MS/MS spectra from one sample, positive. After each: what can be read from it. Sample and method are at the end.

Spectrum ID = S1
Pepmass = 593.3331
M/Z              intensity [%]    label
469.2525         2
468.2498         8                C26H34N3O5+
344.1718         9
343.1656         11               C19H23N2O4+
304.1732         9
303.1700         48               C17H23N2O3+
181.1051         12
180.1018         100              C10H14NO2+
124.0757         7                C7H10NO+
//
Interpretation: [M+H]+ of C33H44N4O6; best candidate, uncertain: Urobilinogen, CCC1=C(C)C(Cc2[nH]c(Cc3[nH]c(CC4NC(=O)C(C)=C4CC)c(C)c3CCC(=O)O)c(CCC(=O)O)c2C)NC1=O. Likely class: Tetrapyrroles and derivatives. tR 5.8 min.
Chance of each structure for C33H44N4O6 [M+H]+: Urobilinogen, CCC1=C(C)C(Cc2[nH]c(Cc3[nH]c(CC4NC(=O)C(C)=C4CC)c(C)c3CCC(=O)O)c(CCC(=O)O)c2C)NC1=O 69%; CCC1=C(C)C(Cc2[nH]c(Cc3[nH]c(CC4NC(=O)C(CC)=C4C)c(C)c3CCC(=O)O)c(CCC(=O)O)c2C)NC1=O 6%; not listed 25%

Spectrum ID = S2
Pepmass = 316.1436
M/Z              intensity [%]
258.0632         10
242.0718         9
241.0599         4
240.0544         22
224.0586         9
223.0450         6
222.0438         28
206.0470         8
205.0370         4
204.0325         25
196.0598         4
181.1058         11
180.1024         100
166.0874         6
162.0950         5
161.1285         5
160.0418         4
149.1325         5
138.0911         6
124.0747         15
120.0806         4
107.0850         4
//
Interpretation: Reads as calcium adduct ion (CaC13H26NO5+). tR 5.8 min.

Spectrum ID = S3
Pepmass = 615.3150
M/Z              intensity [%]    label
615.3140         33               C33H44N4NaO6+ (precursor)
491.2360         4
490.2300         9                C26H33N3NaO5+
367.1641         2
347.1305         2
326.1543         10
325.1526         47               C17H22N2NaO3+
315.1594         3
314.1566         21
313.1517         100
303.1710         2
281.1629         5                C16H22N2NaO+
203.0903         5                C8H12N4NaO+
202.0837         37               C10H13NNaO2+
190.0874         5
188.0678         3
180.1006         5
146.0584         5                C7H9NNaO+
//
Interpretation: Likely Urobilinogen, CCC1=C(C)C(Cc2[nH]c(Cc3[nH]c(CC4NC(=O)C(C)=C4CC)c(C)c3CCC(=O)O)c(CCC(=O)O)c2C)NC1=O (C33H44N4O6, [M+Na]+). Likely class: Tetrapyrroles and derivatives. tR 5.8 min.
Chance of each structure for C33H44N4O6 [M+Na]+: Urobilinogen, CCC1=C(C)C(Cc2[nH]c(Cc3[nH]c(CC4NC(=O)C(C)=C4CC)c(C)c3CCC(=O)O)c(CCC(=O)O)c2C)NC1=O 72%; CCC1=C(C)C(Cc2[nH]c(Cc3[nH]c(CC4NC(=O)C(CC)=C4C)c(C)c3CCC(=O)O)c(CCC(=O)O)c2C)NC1=O 8%; not listed 20%

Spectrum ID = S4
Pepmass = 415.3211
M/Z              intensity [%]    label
413.3073         18
413.2662         71
398.3107         18
397.3095         100              C27H41O2+
289.2162         12               C19H29O2+
255.2090         22
253.1947         12               C19H25+
241.1966         14
227.1815         15
215.1794         11               C16H23+
213.1638         26               C16H21+
199.1485         15               C15H19+
173.1316         10               C13H17+
161.1326         15               C12H17+
159.1159         17               C12H15+
157.1000         20
147.1173         28               C11H15+
145.1010         15               C11H13+
135.1177         12               C10H15+
133.1017         10               C10H13+
119.0858         14               C9H11+
95.0866          11
//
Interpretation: Likely trihydroxycholestanoic acid, CC(CCCC(C)C1CCC2C3C(O)CC4CC(O)CCC4(C)C3CC(O)C12C)C(=O)O or a close isomer (C27H46O5, [M+H-2H2O]+). Likely class: Steroids and steroid derivatives. tR 6.5 min.
Chance of each structure for C27H46O5 [M+H-2H2O]+: trihydroxycholestanoic acid, CC(CCCC(C)C1CCC2C3C(O)CC4CC(O)CCC4(C)C3CC(O)C12C)C(=O)O 21%; CC(CCCC(C)C1CC(O)C2C3C(O)CC4CC(O)CCC4(C)C3CCC12C)C(=O)O 6%; CCC1C(O)C2C(CC(O)C3(C)C(C(C)CC(C)C(=O)O)CCC23)C2(C)CCC(O)CC12 4%; not listed 69%

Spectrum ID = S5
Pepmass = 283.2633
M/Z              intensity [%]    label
247.2433         17
167.1431         27               C11H19O+
163.1465         29
153.1260         22
149.1331         53               C11H17+
139.1132         26
135.1172         98               C10H15+
125.0957         16               C8H13O+
121.1013         83               C9H13+
111.1167         19               C8H15+
111.0807         59               C7H11O+
110.1052         16
109.1014         53               C8H13+
107.0859         99               C8H11+
97.1018          45               C7H13+
97.0661          47
95.0862          81               C7H11+
93.0706          100              C7H9+
83.0862          53               C6H11+
81.0704          32               C6H9+
79.0551          21               C6H7+
69.0709          31
//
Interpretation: C18H35O2+; most likely C18H34O2 as [M+H]+. No structure assigned. Likely class: Fatty Acyls. tR 7.5 min.

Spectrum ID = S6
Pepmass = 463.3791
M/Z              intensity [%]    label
447.2402         8
427.3559         15               C29H47O2+
301.2171         5
233.1556         7
219.1395         6
217.1199         5
205.1209         19
203.1460         5
203.1056         19               C13H15O2+
189.0894         6
188.1214         5
177.0906         9                C11H13O2+
175.1134         8
166.0939         12
165.0910         100              C10H13O2+
163.1133         9
150.0994         6
149.0960         8                C10H13O+
121.1017         7                C9H13+
97.1008          5                C7H13+
83.0865          4                C6H11+
81.0715          6
//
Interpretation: C29H51O4+; most likely C29H50O4 as [M+H]+. No structure assigned. Likely class: Prenol lipids. This scan alone may not settle the call. tR 8.6 min.
Chance of each structure for C29H50O4 [M+H]+: Cc1c(C)c2c(c(C)c1O)CCC(C)(CCCC(C)CCCC(C)(O)CCCC(C)(C)O)O2 20%; Cc1c(C)c2c(c(C)c1O)CCC(C)(CCCC(C)CC(O)CC(C)CCCC(C)(C)O)O2 7%; not listed 73%

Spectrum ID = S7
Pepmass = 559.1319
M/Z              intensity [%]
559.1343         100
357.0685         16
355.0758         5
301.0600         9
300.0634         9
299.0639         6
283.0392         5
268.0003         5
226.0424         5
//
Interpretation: Likely siloxane background ion. This scan alone may not settle the call. tR 8.7 min.

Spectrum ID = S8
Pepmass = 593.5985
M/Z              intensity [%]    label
593.5978         7                C38H77N2O2+ (precursor)
328.3395         7
327.3363         34               C20H43N2O+
312.3166         7
311.3130         28
310.3114         100              C20H40NO+
309.3264         26               C20H41N2+
302.1572         10
301.1541         5
282.2798         5                C18H36NO+
//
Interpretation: Likely CCCCCCCCCCCCCCCCCC(=O)NCCNC(=O)CCCCCCCCCCCCCCCCC or a close isomer (C38H76N2O2, [M+H]+). Likely class: Fatty Acyls. tR 9.3 min.
Chance of each structure for C38H76N2O2 [M+H]+: CCCCCCCCCCCCCCCCCC(=O)NCCNC(=O)CCCCCCCCCCCCCCCCC 75%; not listed 25%

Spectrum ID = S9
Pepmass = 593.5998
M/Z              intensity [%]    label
593.6005         4                C38H77N2O2+ (precursor)
338.3406         2
328.3396         7
327.3380         27               C20H43N2O+
311.3143         17
310.3111         100              C20H40NO+
309.3262         20               C20H41N2+
282.2826         3
//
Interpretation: Likely CCCCCCCCCCCCCCCCCC(=O)NCCNC(=O)CCCCCCCCCCCCCCCCC or a close isomer (C38H76N2O2, [M+H]+). Likely class: Fatty Acyls. tR 9.5 min.
Chance of each structure for C38H76N2O2 [M+H]+: CCCCCCCCCCCCCCCCCC(=O)NCCNC(=O)CCCCCCCCCCCCCCCCC 75%; not listed 25%

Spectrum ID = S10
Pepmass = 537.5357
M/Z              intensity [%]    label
426.7975         4
381.7942         3
363.7864         4
363.1742         2
318.7957         3
307.1071         3
300.3068         6
299.3070         13
299.0640         2
283.2788         17
282.2802         100              C18H36NO+
281.2954         13               C18H37N2+
256.2630         3
//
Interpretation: [M+H]+ of C34H68N2O2; a weak lead is N-[2-(hexadecanoylamino)ethyl]hexadecanamide, CCCCCCCCCCCCCCCC(=O)NCCNC(=O)CCCCCCCCCCCCCCC or something close to it. Likely class: Fatty Acyls. tR 9.9 min.
Chance of each structure for C34H68N2O2 [M+H]+: N-[2-(hexadecanoylamino)ethyl]hexadecanamide, CCCCCCCCCCCCCCCC(=O)NCCNC(=O)CCCCCCCCCCCCCCC 67%; not listed 33%

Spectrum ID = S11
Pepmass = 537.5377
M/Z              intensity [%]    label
537.5350         4                C34H69N2O2+ (precursor)
408.7855         3
381.8026         4
363.7962         3
336.8022         5
319.7823         2
318.7874         5
310.3124         2
309.1040         2
300.3073         4
299.3064         17               C18H39N2O+
284.8129         2
283.2849         21
282.2789         100              C18H36NO+
281.2937         13
256.2698         3
//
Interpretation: Ion formula probably C34H69N2O2+. This scan alone may not settle the call. tR 9.9 min.
Chance of each structure for C34H68N2O2 [M+H]+: N-[2-(hexadecanoylamino)ethyl]hexadecanamide, CCCCCCCCCCCCCCCC(=O)NCCNC(=O)CCCCCCCCCCCCCCC 38%; not listed 62%

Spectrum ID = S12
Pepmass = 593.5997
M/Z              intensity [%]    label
593.5951         5                C38H77N2O2+ (precursor)
338.3390         2
328.3408         5
327.3364         25               C20H43N2O+
311.3142         25
310.3116         100              C20H40NO+
310.2731         6                C19H36NO2+
309.3286         17
284.8146         2
282.2794         2
//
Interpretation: Likely CCCCCCCCCCCCCCCCCC(=O)NCCNC(=O)CCCCCCCCCCCCCCCCC or a close isomer (C38H76N2O2, [M+H]+). Likely class: Fatty Acyls. tR 10.0 min.
Chance of each structure for C38H76N2O2 [M+H]+: CCCCCCCCCCCCCCCCCC(=O)NCCNC(=O)CCCCCCCCCCCCCCCCC 75%; not listed 25%

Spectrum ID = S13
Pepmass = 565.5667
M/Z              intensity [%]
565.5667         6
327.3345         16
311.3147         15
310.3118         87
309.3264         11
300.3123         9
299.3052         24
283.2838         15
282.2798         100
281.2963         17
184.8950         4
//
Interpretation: Likely N-[2-(hexadecanoylamino)ethyl]octadecanamide, CCCCCCCCCCCCCCCCCC(=O)NCCNC(=O)CCCCCCCCCCCCCCC or a close isomer (C36H72N2O2, [M+H]+). tR 10.1 min.

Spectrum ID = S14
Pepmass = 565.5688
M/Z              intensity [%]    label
565.5605         7                C36H73N2O2+ (precursor)
328.3403         10
327.3345         24
311.3134         25
310.3105         66               C20H40NO+
310.2657         5
309.3272         12               C20H41N2+
299.3067         15               C18H39N2O+
284.2802         4
283.2831         16
282.2800         100              C18H36NO+
281.2973         23
//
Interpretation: Likely N-[2-(hexadecanoylamino)ethyl]octadecanamide, CCCCCCCCCCCCCCCCCC(=O)NCCNC(=O)CCCCCCCCCCCCCCC or a close isomer (C36H72N2O2, [M+H]+). Likely class: Fatty Acyls. tR 10.2 min.
Chance of each structure for C36H72N2O2 [M+H]+: N-[2-(hexadecanoylamino)ethyl]octadecanamide, CCCCCCCCCCCCCCCCCC(=O)NCCNC(=O)CCCCCCCCCCCCCCC 73%; not listed 27%

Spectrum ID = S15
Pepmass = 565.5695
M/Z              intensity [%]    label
565.5659         6                C36H73N2O2+ (precursor)
328.3379         5
327.3375         17               C20H43N2O+
311.3117         26
310.3111         87               C20H40NO+
309.3271         13               C20H41N2+
300.3022         3
299.3052         19               C18H39N2O+
283.2843         18
282.2796         100              C18H36NO+
281.2943         14               C18H37N2+
//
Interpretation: Likely N-[2-(hexadecanoylamino)ethyl]octadecanamide, CCCCCCCCCCCCCCCCCC(=O)NCCNC(=O)CCCCCCCCCCCCCCC or a close isomer (C36H72N2O2, [M+H]+). Likely class: Fatty Acyls. tR 10.2 min.
Chance of each structure for C36H72N2O2 [M+H]+: N-[2-(hexadecanoylamino)ethyl]octadecanamide, CCCCCCCCCCCCCCCCCC(=O)NCCNC(=O)CCCCCCCCCCCCCCC 73%; not listed 27%

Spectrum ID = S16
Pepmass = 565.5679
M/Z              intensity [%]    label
565.5671         6                C36H73N2O2+ (precursor)
328.3425         4
327.3387         17
312.3192         2
311.3149         21
310.3114         89               C20H40NO+
309.3276         15               C20H41N2+
300.3078         6
299.3060         21               C18H39N2O+
284.2869         3
283.2825         21
282.2796         100              C18H36NO+
281.2949         18               C18H37N2+
//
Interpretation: Likely N-[2-(hexadecanoylamino)ethyl]octadecanamide, CCCCCCCCCCCCCCCCCC(=O)NCCNC(=O)CCCCCCCCCCCCCCC or a close isomer (C36H72N2O2, [M+H]+). Likely class: Fatty Acyls. tR 10.3 min.
Chance of each structure for C36H72N2O2 [M+H]+: N-[2-(hexadecanoylamino)ethyl]octadecanamide, CCCCCCCCCCCCCCCCCC(=O)NCCNC(=O)CCCCCCCCCCCCCCC 73%; not listed 27%

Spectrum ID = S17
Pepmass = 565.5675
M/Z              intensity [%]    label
565.5671         5                C36H73N2O2+ (precursor)
328.3416         6
327.3373         19               C20H43N2O+
312.3163         3
311.3144         23
310.3110         100              C20H40NO+
309.3271         16               C20H41N2+
300.3078         4
299.3053         17               C18H39N2O+
283.2834         22
282.2794         100              C18H36NO+
281.2955         17               C18H37N2+
//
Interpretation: Likely N-[2-(hexadecanoylamino)ethyl]octadecanamide, CCCCCCCCCCCCCCCCCC(=O)NCCNC(=O)CCCCCCCCCCCCCCC or a close isomer (C36H72N2O2, [M+H]+). Likely class: Fatty Acyls. tR 10.3 min.
Chance of each structure for C36H72N2O2 [M+H]+: N-[2-(hexadecanoylamino)ethyl]octadecanamide, CCCCCCCCCCCCCCCCCC(=O)NCCNC(=O)CCCCCCCCCCCCCCC 73%; not listed 27%

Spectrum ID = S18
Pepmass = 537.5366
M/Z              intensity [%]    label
471.7912         3
454.7877         3
453.7835         5
426.8043         5
415.8039         2
408.7856         13
381.7984         9
366.1714         2
364.1784         3
363.7871         15
363.1759         4
354.8159         2
336.8022         11
325.8084         4
318.7903         17
309.1065         4
300.3109         3
299.3055         18               C18H39N2O+
284.2831         2
283.2816         19
282.2789         100              C18H36NO+
281.2964         13
//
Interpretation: [M+H]+ of C34H68N2O2; a weak lead is N-[2-(hexadecanoylamino)ethyl]hexadecanamide, CCCCCCCCCCCCCCCC(=O)NCCNC(=O)CCCCCCCCCCCCCCC or something close to it. Likely class: Fatty Acyls. tR 10.5 min.
Chance of each structure for C34H68N2O2 [M+H]+: N-[2-(hexadecanoylamino)ethyl]hexadecanamide, CCCCCCCCCCCCCCCC(=O)NCCNC(=O)CCCCCCCCCCCCCCC 65%; not listed 35%

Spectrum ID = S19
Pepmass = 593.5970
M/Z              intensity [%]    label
435.2960         6
434.2965         6
433.2994         11
327.3377         19               C20H43N2O+
311.3152         36
310.3101         100              C20H40NO+
309.3281         21
249.0869         5
117.9619         7
//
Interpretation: C38H77N2O2+; most likely C38H76N2O2 as [M+H]+. No structure assigned. This scan alone may not settle the call. tR 10.7 min.
Chance of each structure for C38H76N2O2 [M+H]+: CCCCCCCCCCCCCCCCCC(=O)NCCNC(=O)CCCCCCCCCCCCCCCCC 39%; N-(2-aminoethyl)-N-octadecanoyloctadecanamide, CCCCCCCCCCCCCCCCCC(=O)N(CCN)C(=O)CCCCCCCCCCCCCCCCC 11%; not listed 50%

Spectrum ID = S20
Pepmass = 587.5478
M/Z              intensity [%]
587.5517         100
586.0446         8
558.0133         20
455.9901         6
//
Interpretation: The ion is C36H72N2NaO2+. This ion alone may not settle the call. tR 10.8 min.

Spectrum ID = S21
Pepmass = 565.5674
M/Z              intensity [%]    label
565.5683         6                C36H73N2O2+ (precursor)
328.3436         4
327.3372         22               C20H43N2O+
312.3136         2
311.3159         25
310.3103         100              C20H40NO+
309.3264         15               C20H41N2+
300.3072         5
299.3042         14
284.2889         3
283.2822         23
282.2797         95               C18H36NO+
281.2959         14               C18H37N2+
//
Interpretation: Likely N-[2-(hexadecanoylamino)ethyl]octadecanamide, CCCCCCCCCCCCCCCCCC(=O)NCCNC(=O)CCCCCCCCCCCCCCC or a close isomer (C36H72N2O2, [M+H]+). Likely class: Fatty Acyls. tR 10.8 min.
Chance of each structure for C36H72N2O2 [M+H]+: N-[2-(hexadecanoylamino)ethyl]octadecanamide, CCCCCCCCCCCCCCCCCC(=O)NCCNC(=O)CCCCCCCCCCCCCCC 73%; not listed 27%

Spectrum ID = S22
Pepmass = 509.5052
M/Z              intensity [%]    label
509.5024         6                C32H65N2O2+ (precursor)
426.7997         3
408.7831         3
363.7864         4
327.3345         2
318.7930         3
316.7960         3
311.3105         4
310.3095         14               C20H40NO+
299.3057         14               C18H39N2O+
283.2816         20
282.2790         100              C18H36NO+
281.2968         19
272.2776         3
271.2758         18
255.2519         21
254.2475         100              C16H32NO+
253.2637         12               C16H33N2+
227.2218         3
226.2160         13               C14H28NO+
225.2325         2
//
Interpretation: [M+H]+ of C32H64N2O2; a weak lead is N-[2-(tetradecanoylamino)ethyl]hexadecanamide, CCCCCCCCCCCCCCCC(=O)NCCNC(=O)CCCCCCCCCCCCC or something close to it. Likely class: Fatty Acyls. tR 10.8 min.
Chance of each structure for C32H64N2O2 [M+H]+: N-[2-(tetradecanoylamino)ethyl]hexadecanamide, CCCCCCCCCCCCCCCC(=O)NCCNC(=O)CCCCCCCCCCCCC 50%; not listed 50%

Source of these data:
Organism or sample type: Acinonyx jubatus
Mass spectrometer: maXis
Sample metadata: method: C18 positive ESI maXis; time: DAY 1; treatment: diet change to new meat diet; material: feces; health: healthy
Study: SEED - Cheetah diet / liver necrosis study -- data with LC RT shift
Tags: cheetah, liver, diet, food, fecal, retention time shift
